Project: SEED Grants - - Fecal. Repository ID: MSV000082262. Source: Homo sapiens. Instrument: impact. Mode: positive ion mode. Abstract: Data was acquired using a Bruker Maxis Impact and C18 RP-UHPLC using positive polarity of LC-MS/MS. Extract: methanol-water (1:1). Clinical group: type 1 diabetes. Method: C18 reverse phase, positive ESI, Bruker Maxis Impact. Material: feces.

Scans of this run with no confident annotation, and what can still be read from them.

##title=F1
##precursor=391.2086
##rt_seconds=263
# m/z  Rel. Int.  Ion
391.206  100  precursor
389.190  13
125.095  9
389.243  7
231.119  7  C9H20NaO5+
373.213  6
111.080  6
217.143  5  C11H21O4+
245.136  5
189.111  4  C9H17O4+
83.085  4  C6H11+
227.123  4
157.086  4  C8H13O3+
213.111  3
203.126  3  C10H19O4+
97.102  3  C7H13+
105.034  3  C7H5O+
273.100  3
171.103  3  C9H15O3+
291.111  2
175.093  2
215.021  2
233.079  2  C11H14NaO4+
95.084  2
135.083  2
139.075  2
374.198  2
109.100  2
Call: Ion formula probably C20H32NaO6+. This scan alone may not settle the call. (p = 0.70)

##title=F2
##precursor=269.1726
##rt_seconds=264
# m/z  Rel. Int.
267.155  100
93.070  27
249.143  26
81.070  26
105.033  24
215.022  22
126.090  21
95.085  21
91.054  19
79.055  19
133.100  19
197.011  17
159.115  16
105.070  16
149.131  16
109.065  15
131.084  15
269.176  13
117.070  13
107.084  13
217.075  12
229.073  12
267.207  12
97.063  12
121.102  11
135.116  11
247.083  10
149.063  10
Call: Ion formula probably C15H25O4+. This scan alone may not settle the call. Some main peaks are unassigned, so the spectrum may be mixed.

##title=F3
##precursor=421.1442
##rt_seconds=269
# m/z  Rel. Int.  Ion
421.144  100  precursor
419.238  16
229.140  13
258.099  13
105.033  11
215.021  8  C8H7O7+
313.094  6  C14H17O8+
173.116  6  C9H17O3+
269.174  6
197.012  6
287.114  6  C13H19O7+
109.100  5
295.084  5  C14H15O7+
155.105  5  C7H16NaO2+
247.083  5  C10H15O7+
269.103  4
114.065  4
163.074  4
149.132  4
222.118  4
179.000  4
277.213  4
261.104  3
293.207  3
229.073  3  C10H13O6+
151.111  3
107.084  3
131.000  2
Call: Ion formula probably C19H26NaO9+. This ion alone may not settle the call. (p = 0.54)

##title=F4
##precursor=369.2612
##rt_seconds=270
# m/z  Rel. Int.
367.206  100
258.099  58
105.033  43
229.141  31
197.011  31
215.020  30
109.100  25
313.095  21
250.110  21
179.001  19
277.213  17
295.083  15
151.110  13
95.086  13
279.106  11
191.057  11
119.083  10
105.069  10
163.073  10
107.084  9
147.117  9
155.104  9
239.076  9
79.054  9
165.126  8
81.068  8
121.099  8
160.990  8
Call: Ion formula probably C21H37O5+. This scan alone may not settle the call. Some main peaks are unassigned, so the spectrum may be mixed.

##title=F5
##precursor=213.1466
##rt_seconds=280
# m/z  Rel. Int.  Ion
105.033  100  C7H5O+
81.070  52  C6H9+
149.058  49
79.054  40  C6H7+
93.069  35  C7H9+
91.054  34  C7H7+
107.085  25  C8H11+
77.039  20  C6H5+
131.084  20  C10H11+
95.048  19  C6H7O+
95.085  17  C7H11+
133.099  17
67.054  16  C5H7+
105.069  13  C8H9+
149.130  9
135.116  9  C10H15+
83.086  9  C6H11+
106.034  8
117.069  7  C9H9+
199.060  7
116.060  6
171.032  6
203.059  5
150.061  5
155.035  5
167.038  5
84.959  5
121.098  5
Call: The ion is C12H21O3+. This scan alone may not settle the call. (p = 0.92)

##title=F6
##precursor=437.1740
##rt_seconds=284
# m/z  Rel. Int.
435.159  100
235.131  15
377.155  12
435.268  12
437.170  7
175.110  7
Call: Likely formula C20H30O9 ([M+Na]+, ion C20H30NaO9+).

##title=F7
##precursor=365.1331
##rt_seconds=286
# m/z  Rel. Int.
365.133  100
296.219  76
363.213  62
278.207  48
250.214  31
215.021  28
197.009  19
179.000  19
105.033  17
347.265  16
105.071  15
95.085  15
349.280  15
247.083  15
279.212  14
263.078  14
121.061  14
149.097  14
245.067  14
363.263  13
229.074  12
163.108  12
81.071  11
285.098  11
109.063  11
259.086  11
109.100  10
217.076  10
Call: Ion formula probably C20H22NaO5+. This ion alone may not settle the call.

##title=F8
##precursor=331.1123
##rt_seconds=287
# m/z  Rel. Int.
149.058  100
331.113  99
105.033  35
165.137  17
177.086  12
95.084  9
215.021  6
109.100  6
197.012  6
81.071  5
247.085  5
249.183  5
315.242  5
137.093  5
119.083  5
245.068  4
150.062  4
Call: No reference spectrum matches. Ranked ion formulas (unconfirmed): C11H20N2NaO8+ 0.35; C13H19N2O8+ 0.09. Small ions: 81.071 C6H9+.

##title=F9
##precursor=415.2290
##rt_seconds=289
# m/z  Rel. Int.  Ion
261.107  100
125.096  67  C8H13O+
227.126  50  C12H19O4+
415.228  42
97.100  41  C7H13+
107.085  37  C8H11+
189.110  36
259.085  33  C11H15O7+
413.245  29
245.066  24  C10H13O7+
369.195  23  C19H29O7+
247.083  23  C10H15O7+
171.099  23
109.101  21  C8H13+
135.080  20  C9H11O+
385.190  20  C19H29O8+
351.179  17  C19H27O6+
107.049  17  C7H7O+
367.176  16  C19H27O7+
93.070  16  C7H9+
153.089  15
262.108  14
251.210  14
155.105  14  C9H15O2+
412.323  13
413.325  13
233.078  13
81.069  13  C6H9+
Call: Ion formula probably C21H35O8+. This scan alone may not settle the call. (p = 0.75)

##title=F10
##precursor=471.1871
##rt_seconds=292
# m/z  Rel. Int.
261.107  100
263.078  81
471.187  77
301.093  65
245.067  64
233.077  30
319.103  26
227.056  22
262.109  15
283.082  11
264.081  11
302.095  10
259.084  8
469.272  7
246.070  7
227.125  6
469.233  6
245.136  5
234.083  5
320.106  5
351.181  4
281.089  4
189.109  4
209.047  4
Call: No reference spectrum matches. Ranked ion formulas (unconfirmed): C23H27N4O7+ 0.16.

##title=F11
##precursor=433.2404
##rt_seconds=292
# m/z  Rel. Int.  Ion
227.126  100  C12H19O4+
125.095  51  C8H13O+
245.136  45  C12H21O5+
189.110  38  C9H17O4+
171.099  23
97.100  22  C7H13+
415.228  19
228.128  13
397.219  13  C21H33O7+
431.238  9
153.089  8  C9H13O2+
431.289  8
107.085  8  C8H11+
135.079  8  C9H11O+
246.139  7
143.105  5  C8H15O2+
83.085  5  C6H11+
416.236  5
417.258  4
190.112  4
Call: Ion formula probably C21H37O9+.

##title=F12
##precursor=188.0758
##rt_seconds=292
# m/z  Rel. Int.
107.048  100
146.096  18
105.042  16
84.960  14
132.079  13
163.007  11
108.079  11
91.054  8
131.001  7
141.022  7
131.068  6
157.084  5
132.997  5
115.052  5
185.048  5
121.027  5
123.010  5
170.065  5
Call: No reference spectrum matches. Ranked ion formulas (unconfirmed): C8H14NO2S+ 0.23.

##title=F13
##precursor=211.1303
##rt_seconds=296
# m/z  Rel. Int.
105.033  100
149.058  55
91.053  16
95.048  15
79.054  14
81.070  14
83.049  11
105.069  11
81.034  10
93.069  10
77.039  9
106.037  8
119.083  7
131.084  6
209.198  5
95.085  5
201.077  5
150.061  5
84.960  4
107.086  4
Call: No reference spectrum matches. Ranked ion formulas (unconfirmed): C10H20NaO3+ 0.10.

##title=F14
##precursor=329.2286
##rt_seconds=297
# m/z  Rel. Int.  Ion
293.209  100  C18H29O3+
149.058  92  C9H9O2+
193.120  83
139.111  77  C9H15O+
211.129  72
157.120  66
109.100  46  C8H13+
155.105  38  C9H15O2+
151.111  33  C10H15O+
125.096  32  C8H13O+
107.084  32  C8H11+
121.100  31  C9H13+
97.099  31
133.101  30  C10H13+
149.095  30  C10H13O+
95.085  30  C7H11+
93.069  30  C7H9+
247.082  25
105.034  25  C7H5O+
147.116  24  C11H15+
81.070  23  C6H9+
83.086  23  C6H11+
119.084  20  C9H11+
173.115  20
131.084  20  C10H11+
95.049  19  C6H7O+
275.197  19
91.054  18  C7H7+
Call: A weak lead: FA 18:2;O3, C18H32O5, [M+H]+. (p = 0.57)

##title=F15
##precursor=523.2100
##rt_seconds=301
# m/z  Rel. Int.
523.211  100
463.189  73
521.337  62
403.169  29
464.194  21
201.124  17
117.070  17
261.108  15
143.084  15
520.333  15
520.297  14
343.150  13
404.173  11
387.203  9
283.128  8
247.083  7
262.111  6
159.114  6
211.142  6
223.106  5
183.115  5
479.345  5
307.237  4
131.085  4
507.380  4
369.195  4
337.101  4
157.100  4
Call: Ion formula probably C24H36NaO11+. This scan alone may not settle the call.
